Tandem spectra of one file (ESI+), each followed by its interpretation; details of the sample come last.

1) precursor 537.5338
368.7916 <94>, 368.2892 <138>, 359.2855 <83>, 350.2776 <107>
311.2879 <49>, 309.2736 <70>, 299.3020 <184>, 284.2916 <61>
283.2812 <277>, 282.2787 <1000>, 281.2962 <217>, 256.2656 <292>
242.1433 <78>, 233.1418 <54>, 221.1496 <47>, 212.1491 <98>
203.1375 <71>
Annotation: [M+H]+ of C34H68N2O2; a weak lead is N-[2-(hexadecanoylamino)ethyl]hexadecanamide, CCCCCCCCCCCCCCCC(=O)NCCNC(=O)CCCCCCCCCCCCCCC or something close to it. This scan alone may not settle the call. Retention 9.4 min.
Chance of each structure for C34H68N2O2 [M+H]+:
N-[2-(hexadecanoylamino)ethyl]hexadecanamide, CCCCCCCCCCCCCCCC(=O)NCCNC(=O)CCCCCCCCCCCCCCC 63%
none of these 37%
Peaks:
281.2962 C18H37N2+
282.2787 C18H36NO+

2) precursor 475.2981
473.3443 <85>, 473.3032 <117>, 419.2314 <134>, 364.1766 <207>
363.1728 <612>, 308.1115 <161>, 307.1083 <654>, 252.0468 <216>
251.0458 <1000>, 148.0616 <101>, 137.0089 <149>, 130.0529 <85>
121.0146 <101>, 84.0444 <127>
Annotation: Ion C28H44O4P+, likely [M+H]+ of C28H43O4P; structure open. This scan alone may not settle the call. Retention 9.0 min.
Chance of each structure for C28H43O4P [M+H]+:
bis(2,4-ditert-butylphenyl) hydrogen phosphate, CC(C)(C)c1ccc(OP(=O)(O)Oc2ccc(C(C)(C)C)cc2C(C)(C)C)c(C(C)(C)C)c1 30%
bis(2,6-ditert-butylphenyl) hydrogen phosphate, CC(C)(C)c1cccc(C(C)(C)C)c1OP(=O)(O)Oc1c(C(C)(C)C)cccc1C(C)(C)C 6%
CC(C)(C)CC(C)(C)c1ccc(OP(=O)(O)Oc2ccc(C(C)(C)CC(C)(C)C)cc2)cc1 3%
bis(3,5-ditert-butylphenyl) hydrogen phosphate, CC(C)(C)c1cc(OP(=O)(O)Oc2cc(C(C)(C)C)cc(C(C)(C)C)c2)cc(C(C)(C)C)c1 3%
none of these 58%
Peaks:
251.0458 C12H12O4P+
307.1083 C16H20O4P+
363.1728 C20H28O4P+

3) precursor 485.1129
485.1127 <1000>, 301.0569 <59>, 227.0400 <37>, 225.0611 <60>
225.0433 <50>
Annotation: Likely siloxane background ion. This scan alone may not settle the call. Retention 8.1 min.

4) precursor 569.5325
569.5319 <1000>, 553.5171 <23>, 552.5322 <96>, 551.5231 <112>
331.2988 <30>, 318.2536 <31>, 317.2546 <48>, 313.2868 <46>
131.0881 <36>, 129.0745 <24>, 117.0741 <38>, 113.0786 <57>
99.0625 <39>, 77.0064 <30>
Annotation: Best ion formula, uncertain: C39H69O2+. This scan alone may not settle the call. Retention 8.7 min.

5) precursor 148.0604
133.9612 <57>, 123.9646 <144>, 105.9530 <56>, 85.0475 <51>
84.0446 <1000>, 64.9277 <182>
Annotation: [M+H]+ of C5H9NO4; a weak lead is glutamic acid, NC(CCC(=O)O)C(=O)O or something close to it. Retention 8.9 min.
Chance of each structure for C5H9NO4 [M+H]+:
glutamic acid, NC(CCC(=O)O)C(=O)O 45%
none of these 55%
Peaks:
84.0446 C4H6NO+ (loss of CH2O2 + H2O)

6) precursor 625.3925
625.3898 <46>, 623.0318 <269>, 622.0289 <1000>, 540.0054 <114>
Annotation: Best ion formula, uncertain: C34H57O10+. The call may need more than this one scan. Much of the strong signal is not assigned to this ion. Retention 7.1 min.

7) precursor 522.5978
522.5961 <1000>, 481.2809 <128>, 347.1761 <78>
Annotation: Best ion formula, uncertain: C36H76N+. This scan alone may not settle the call. Retention 9.6 min.

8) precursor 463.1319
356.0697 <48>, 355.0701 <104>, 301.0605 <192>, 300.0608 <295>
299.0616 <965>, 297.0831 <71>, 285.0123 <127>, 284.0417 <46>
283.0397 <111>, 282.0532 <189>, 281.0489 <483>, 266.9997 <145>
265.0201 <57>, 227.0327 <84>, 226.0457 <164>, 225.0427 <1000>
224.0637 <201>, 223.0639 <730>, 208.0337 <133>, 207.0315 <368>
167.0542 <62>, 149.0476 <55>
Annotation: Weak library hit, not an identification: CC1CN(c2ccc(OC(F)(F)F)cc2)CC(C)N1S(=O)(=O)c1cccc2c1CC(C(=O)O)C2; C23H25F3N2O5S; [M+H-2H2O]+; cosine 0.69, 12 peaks. Formula: undetermined. Retention 8.1 min.

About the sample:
Mass spectrometer: maXis
Study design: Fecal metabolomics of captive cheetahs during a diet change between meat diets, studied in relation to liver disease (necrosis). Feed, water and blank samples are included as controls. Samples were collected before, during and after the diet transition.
Run type: blank
Method: C18 positive ESI maXis
Dataset: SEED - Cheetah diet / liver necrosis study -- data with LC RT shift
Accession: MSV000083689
